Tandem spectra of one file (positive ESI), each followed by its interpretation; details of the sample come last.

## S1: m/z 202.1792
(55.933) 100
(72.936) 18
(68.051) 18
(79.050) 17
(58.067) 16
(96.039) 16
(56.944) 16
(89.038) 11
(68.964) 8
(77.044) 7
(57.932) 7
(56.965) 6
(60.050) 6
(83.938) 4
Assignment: The ion is C11H24NO2+. A better scan would help confirm this. Much of the strong signal is not assigned to this ion. Retention 0.5 min.

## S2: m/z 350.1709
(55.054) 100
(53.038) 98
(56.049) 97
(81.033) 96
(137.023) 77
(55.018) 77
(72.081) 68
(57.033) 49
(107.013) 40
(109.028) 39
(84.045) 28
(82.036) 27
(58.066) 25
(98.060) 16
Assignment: Ion formula probably C17H24N3O5+. This ion alone may not settle the call. Retention 0.9 min.
Fragment ions: m/z 53.038 C4H5+; m/z 55.018 C3H3O+; m/z 55.054 C4H7+; m/z 56.049 C3H6N+; m/z 57.033 C3H5O+; m/z 58.066 C3H8N+; m/z 72.081 C4H10N+; m/z 81.033 C5H5O+; m/z 84.045 C4H6NO+; m/z 98.060 C5H8NO+; m/z 109.028 C6H5O2+; m/z 137.023 C7H5O3+

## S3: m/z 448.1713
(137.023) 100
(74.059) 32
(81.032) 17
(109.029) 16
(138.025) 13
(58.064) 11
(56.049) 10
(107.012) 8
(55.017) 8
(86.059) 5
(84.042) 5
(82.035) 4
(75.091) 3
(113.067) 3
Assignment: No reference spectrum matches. No formula scored well. Low-mass fragments fit 74.059 C3H8NO+, 58.064 C3H8N+, 56.049 C3H6N+, 55.017 C3H3O+. Retention 1.4 min.

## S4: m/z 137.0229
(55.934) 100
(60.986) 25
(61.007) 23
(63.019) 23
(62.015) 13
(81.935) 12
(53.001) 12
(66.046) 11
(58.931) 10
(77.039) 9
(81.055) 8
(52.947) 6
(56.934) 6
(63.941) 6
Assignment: The ion is C7H5O3+. A better scan would help confirm this. Much of the strong signal is not assigned to this ion. Retention 0.7 min.

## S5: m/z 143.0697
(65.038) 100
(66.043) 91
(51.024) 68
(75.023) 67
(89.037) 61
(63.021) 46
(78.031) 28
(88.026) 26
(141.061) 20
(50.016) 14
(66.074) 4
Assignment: Ion C7H11O3+, likely [M+H]+ of C7H10O3; structure open. Retention 1.0 min.
Fragment ions: m/z 51.024 C4H3+; m/z 63.021 C5H3+; m/z 65.038 C5H5+; m/z 89.037 C7H5+

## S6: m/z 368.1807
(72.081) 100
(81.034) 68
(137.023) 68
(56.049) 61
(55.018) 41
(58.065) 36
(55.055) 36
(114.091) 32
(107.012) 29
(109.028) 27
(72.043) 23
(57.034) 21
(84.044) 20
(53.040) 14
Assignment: Ion C17H26N3O6+, likely [M+H]+ of C17H25N3O6; structure open. Retention 0.9 min.
Fragment ions: m/z 53.040 C4H5+; m/z 55.018 C3H3O+; m/z 55.055 C4H7+; m/z 56.049 C3H6N+; m/z 57.034 C3H5O+; m/z 58.065 C3H8N+; m/z 72.043 C3H6NO+; m/z 72.081 C4H10N+; m/z 81.034 C5H5O+; m/z 84.044 C4H6NO+; m/z 109.028 C6H5O2+; m/z 114.091 C6H12NO+; m/z 137.023 C7H5O3+

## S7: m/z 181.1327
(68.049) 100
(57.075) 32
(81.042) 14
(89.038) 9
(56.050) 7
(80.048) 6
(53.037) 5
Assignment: Ion C10H17N2O+, likely [M+H]+ of C10H16N2O; structure open. Retention 1.0 min.
Structure candidates for C10H16N2O [M+H]+, most likely first: C=CCN1CCC=C(C=NOC)C1 (0.07); C#CCN1CC(C)C(=NO)CC1C (0.06); N#CCC(O)CCN1C=CCCC1 (in silico) (0.03); none of these (0.84)
Fragment ions: m/z 53.037 C4H5+; m/z 56.050 C3H6N+; m/z 68.049 C4H6N+; m/z 80.048 C5H6N+; m/z 89.038 C7H5+

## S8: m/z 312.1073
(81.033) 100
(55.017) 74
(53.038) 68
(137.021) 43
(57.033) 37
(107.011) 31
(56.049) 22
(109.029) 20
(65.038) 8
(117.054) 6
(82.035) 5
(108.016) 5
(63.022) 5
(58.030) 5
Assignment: Ion C14H18NO7+, likely [M+H]+ of C14H17NO7; structure open. Retention 1.4 min.
Fragment ions: m/z 53.038 C4H5+; m/z 55.017 C3H3O+; m/z 56.049 C3H6N+; m/z 57.033 C3H5O+; m/z 58.030 C2H4NO+; m/z 63.022 C5H3+; m/z 65.038 C5H5+; m/z 81.033 C5H5O+; m/z 109.029 C6H5O2+; m/z 117.054 C5H9O3+; m/z 137.021 C7H5O3+

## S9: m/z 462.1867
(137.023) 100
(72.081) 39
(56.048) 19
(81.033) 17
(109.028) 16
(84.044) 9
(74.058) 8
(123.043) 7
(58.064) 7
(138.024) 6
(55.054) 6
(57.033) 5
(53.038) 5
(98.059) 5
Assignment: Ion formula probably C22H28N3O8+. Retention 1.2 min.
Fragment ions: m/z 53.038 C4H5+; m/z 55.054 C4H7+; m/z 56.048 C3H6N+; m/z 57.033 C3H5O+; m/z 58.064 C3H8N+; m/z 72.081 C4H10N+; m/z 81.033 C5H5O+; m/z 84.044 C4H6NO+; m/z 98.059 C5H8NO+; m/z 109.028 C6H5O2+; m/z 123.043 C7H7O2+; m/z 137.023 C7H5O3+

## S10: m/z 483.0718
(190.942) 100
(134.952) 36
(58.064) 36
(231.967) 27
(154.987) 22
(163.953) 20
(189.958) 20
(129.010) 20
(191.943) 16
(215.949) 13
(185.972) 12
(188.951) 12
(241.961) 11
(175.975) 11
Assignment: Reads as inorganic or metal-containing ion. Retention 1.3 min.

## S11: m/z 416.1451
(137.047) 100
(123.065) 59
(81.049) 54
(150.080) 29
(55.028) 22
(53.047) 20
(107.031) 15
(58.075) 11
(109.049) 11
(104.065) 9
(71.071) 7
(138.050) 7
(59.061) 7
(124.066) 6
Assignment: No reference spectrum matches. No formula scored well. Low-mass fragments fit 59.061 C2H7N2+, 55.028 C2H3N2+. Retention 1.1 min.

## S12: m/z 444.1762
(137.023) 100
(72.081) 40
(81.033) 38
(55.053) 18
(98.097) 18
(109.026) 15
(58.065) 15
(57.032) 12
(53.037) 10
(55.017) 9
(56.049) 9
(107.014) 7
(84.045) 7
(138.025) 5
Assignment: Ion C22H26N3O7+, likely [M+H]+ of C22H25N3O7; structure open. Retention 1.2 min.
Structure candidates for C22H25N3O7 [M+H]+, most likely first: Photobactin, CC1OC(c2cccc(O)c2O)=NC1C(=O)NCCCCNC(=O)c1cccc(O)c1O (0.33); none of these (0.67)
Fragment ions: m/z 53.037 C4H5+; m/z 55.017 C3H3O+; m/z 55.053 C4H7+; m/z 56.049 C3H6N+; m/z 58.065 C3H8N+; m/z 72.081 C4H10N+; m/z 81.033 C5H5O+; m/z 84.045 C4H6NO+; m/z 98.097 C6H12N+; m/z 137.023 C7H5O3+

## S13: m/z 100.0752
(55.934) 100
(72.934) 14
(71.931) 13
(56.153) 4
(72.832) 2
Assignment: Ion formula probably C5H10NO+. Much of the strong signal is not assigned to this ion. Retention 0.7 min.

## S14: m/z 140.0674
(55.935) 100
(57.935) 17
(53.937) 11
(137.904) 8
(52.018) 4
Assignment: The ion is C5H11NNaO2+. This ion alone may not settle the call. Much of the strong signal is not assigned to this ion. Retention 0.5 min.

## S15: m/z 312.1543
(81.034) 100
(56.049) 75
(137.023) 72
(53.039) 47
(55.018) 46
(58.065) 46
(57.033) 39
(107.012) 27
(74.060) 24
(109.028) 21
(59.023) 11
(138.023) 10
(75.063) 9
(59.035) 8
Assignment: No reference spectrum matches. Ranked ion formulas (unconfirmed): C14H22N3O5+ (86% of fragment height). Low-mass fragments fit 74.060 C3H8NO+, 58.065 C3H8N+, 57.033 C3H5O+, 56.049 C3H6N+, 55.018 C3H3O+, 53.039 C4H5+. Retention 0.8 min.

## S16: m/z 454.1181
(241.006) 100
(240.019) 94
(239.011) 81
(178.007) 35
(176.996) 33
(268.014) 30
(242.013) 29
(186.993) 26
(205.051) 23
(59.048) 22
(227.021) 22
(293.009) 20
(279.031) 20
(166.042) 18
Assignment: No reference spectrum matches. No formula scored well. Low-mass fragments fit 59.048 C3H7O+. Retention 1.2 min.

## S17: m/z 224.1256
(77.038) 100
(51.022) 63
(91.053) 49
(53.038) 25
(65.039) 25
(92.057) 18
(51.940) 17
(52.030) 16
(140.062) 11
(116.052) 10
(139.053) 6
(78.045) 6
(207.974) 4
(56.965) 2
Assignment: Ion formula probably C12H18NO3+. A better scan would help confirm this. Retention 0.1 min.
Fragment ions: m/z 51.022 C4H3+; m/z 53.038 C4H5+; m/z 65.039 C5H5+; m/z 77.038 C6H5+; m/z 91.053 C7H7+; m/z 139.053 C11H7+

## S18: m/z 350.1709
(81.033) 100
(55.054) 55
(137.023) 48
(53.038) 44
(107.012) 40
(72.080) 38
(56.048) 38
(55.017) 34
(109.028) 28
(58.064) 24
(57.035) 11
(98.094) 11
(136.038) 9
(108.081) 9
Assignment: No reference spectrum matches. Ranked ion formulas (unconfirmed): C17H24N3O5+ (92% of fragment height). Low-mass fragments fit 108.081 C7H10N+, 72.080 C4H10N+, 58.064 C3H8N+, 57.035 C3H5O+, 56.048 C3H6N+, 55.054 C4H7+, 55.017 C3H3O+. Retention 1.4 min.

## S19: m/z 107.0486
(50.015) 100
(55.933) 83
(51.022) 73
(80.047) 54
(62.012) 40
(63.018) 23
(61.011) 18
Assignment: The ion is C7H7O+. A better scan would help confirm this. Much of the strong signal is not assigned to this ion. Retention 0.6 min.

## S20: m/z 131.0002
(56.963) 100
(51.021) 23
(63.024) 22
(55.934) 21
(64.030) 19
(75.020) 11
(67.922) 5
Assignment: Reads as inorganic or metal-containing ion. Retention 0.4 min.

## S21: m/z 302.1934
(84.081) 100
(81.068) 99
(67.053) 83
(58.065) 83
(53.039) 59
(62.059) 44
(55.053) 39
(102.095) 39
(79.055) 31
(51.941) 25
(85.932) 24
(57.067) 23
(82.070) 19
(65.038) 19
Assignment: Ion C15H28NO5+, likely [M+H]+ of C15H27NO5; structure open. Retention 0.7 min.
Structure candidates for C15H27NO5 [M+H]+, most likely first: CC1(C)CC(OC(=O)CCC(=O)O)CC(C)(C)N1CCO (0.11); CC1(C)CC(O)CC(C)(C)N1CCOC(=O)CCC(=O)O (0.04); none of these (0.85)
Fragment ions: m/z 53.039 C4H5+; m/z 55.053 C4H7+; m/z 58.065 C3H8N+; m/z 62.059 C2H8NO+; m/z 65.038 C5H5+; m/z 67.053 C5H7+; m/z 79.055 C6H7+; m/z 81.068 C6H9+; m/z 84.081 C5H10N+

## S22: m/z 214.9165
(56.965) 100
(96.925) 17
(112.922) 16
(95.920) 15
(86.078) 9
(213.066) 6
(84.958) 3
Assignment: Reads as inorganic or metal-containing ion. Retention 0.3 min.

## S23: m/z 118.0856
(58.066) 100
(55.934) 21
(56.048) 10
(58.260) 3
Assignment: The ion is C5H12NO2+. Retention 0.1 min.
Fragment ions: m/z 56.048 C3H6N+; m/z 58.066 C3H8N+

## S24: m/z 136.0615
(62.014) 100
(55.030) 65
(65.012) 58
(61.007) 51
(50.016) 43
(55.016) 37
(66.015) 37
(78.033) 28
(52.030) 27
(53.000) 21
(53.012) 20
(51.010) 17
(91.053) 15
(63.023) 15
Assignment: The ion is C5H6N5+. A better scan would help confirm this. Retention 0.9 min.
Fragment ions: m/z 53.012 C2HN2+; m/z 55.030 C2H3N2+; m/z 65.012 C3HN2+

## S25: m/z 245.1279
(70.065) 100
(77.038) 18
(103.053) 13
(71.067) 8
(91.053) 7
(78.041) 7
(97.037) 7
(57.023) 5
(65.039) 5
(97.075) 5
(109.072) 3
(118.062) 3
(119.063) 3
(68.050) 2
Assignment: Likely cyclo(L-Phe-D-Pro), O=C1NC(Cc2ccccc2)C(=O)N2CCCC12 or a close isomer (C14H16N2O2, [M+H]+). Retention 1.2 min.
Structure candidates for C14H16N2O2 [M+H]+, most likely first: cyclo(L-Phe-D-Pro), O=C1NC(Cc2ccccc2)C(=O)N2CCCC12 (0.70); none of these (0.30)
Fragment ions: m/z 65.039 C5H5+; m/z 70.065 C4H8N+; m/z 77.038 C6H5+; m/z 91.053 C7H7+; m/z 97.075 C5H9N2+; m/z 103.053 C8H7+

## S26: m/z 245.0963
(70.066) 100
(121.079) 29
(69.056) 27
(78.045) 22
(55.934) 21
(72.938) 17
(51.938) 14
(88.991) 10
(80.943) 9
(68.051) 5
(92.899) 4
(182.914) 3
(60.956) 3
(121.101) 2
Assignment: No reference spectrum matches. No formula scored well. Low-mass fragments fit 70.066 C4H8N+, 68.051 C4H6N+. Commonly read as 70.066 (proline immonium), though other structures fit. Retention 0.6 min.

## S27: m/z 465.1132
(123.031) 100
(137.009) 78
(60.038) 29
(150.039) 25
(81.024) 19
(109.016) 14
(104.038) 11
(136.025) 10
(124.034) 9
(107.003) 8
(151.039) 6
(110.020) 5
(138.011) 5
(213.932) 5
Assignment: Ion formula probably C20H21N2O11+. A better scan would help confirm this. Retention 1.2 min.
Fragment ions: m/z 136.025 C3H6NO5+; m/z 137.009 C3H5O6+; m/z 150.039 C4H8NO5+; m/z 151.039 C8H7O3+

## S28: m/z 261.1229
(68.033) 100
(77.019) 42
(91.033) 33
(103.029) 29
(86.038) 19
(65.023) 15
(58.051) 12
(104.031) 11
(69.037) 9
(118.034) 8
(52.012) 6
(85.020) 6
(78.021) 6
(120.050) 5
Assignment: The ion is C14H17N2O3+. A better scan would help confirm this. Retention 1.0 min.

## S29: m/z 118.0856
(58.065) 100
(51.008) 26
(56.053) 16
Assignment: The ion is C5H12NO2+. Retention 0.7 min.
Fragment ions: m/z 58.065 C3H8N+

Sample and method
Species: Antarctic bacteria
Acquired on: Agilent QTOF
Sample metadata: medium: CGA; treatment: lipopolysaccharide (LPS)
Study: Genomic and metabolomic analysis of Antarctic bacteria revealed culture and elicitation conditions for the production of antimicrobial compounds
